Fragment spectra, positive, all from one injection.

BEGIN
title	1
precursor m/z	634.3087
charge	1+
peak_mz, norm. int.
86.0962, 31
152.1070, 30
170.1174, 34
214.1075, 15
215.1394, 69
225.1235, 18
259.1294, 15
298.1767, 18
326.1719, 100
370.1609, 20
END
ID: Low-mass fragments fit 170.1174 C9H16NO2+, 152.1070 C9H14NO+, 86.0962 C5H12N+. Commonly read as 86.0962 (leucine or isoleucine immonium), though other structures fit. tR 343 s.

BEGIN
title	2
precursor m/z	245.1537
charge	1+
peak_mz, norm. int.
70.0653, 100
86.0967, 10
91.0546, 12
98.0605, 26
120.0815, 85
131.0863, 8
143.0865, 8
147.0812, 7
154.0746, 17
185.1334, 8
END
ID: Low-mass fragments fit 91.0546 C7H7+, 86.0967 C5H12N+, 70.0653 C4H8N+. Commonly read as 70.0653 (proline immonium), though other structures fit. tR 345 s.

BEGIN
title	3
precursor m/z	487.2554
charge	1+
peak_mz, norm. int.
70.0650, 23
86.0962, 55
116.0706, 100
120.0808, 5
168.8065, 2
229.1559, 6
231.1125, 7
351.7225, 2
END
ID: Ion formula probably C25H35N4O6+. Confidence 0.66. tR 339 s.
Candidates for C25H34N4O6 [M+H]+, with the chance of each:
  CC(C)CC(NC(=O)C(Cc1ccccc1)NC(=O)C1CCC(=O)N1)C(=O)N1CCCC1C(=O)O (in silico) (14%)
  other (86%)
Peak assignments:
  231.1125 C13H15N2O2+
  120.0808 C8H10N+
  116.0706 C5H10NO2+
  86.0962 C5H12N+
  70.0650 C4H8N+

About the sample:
Organism: Amycolatopsis japonicum
Acquired on: Orbitrap ID-X
Preparation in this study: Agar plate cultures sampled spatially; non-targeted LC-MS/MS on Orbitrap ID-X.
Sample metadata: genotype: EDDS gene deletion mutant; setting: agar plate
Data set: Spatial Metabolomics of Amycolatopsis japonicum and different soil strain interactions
